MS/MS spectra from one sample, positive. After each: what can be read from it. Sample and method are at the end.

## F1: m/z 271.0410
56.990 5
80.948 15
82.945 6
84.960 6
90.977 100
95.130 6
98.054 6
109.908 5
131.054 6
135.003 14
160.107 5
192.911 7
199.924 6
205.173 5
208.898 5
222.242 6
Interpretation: Likely inorganic or metal-containing ion. Elutes at 37 s.

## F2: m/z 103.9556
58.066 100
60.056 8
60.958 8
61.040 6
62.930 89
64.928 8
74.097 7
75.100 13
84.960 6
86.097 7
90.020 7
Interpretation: Unknown. Elutes at 516 s.

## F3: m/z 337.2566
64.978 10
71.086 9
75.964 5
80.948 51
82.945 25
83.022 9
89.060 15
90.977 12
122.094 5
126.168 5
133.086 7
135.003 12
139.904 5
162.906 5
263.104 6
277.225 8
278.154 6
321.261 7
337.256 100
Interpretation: By mass alone: 133.086 C6H13O3+, 89.060 C4H9O2+. Elutes at 304 s.

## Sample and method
Organism: Homo sapiens
Instrument: Q Exactive
Material: blood plasma
Study: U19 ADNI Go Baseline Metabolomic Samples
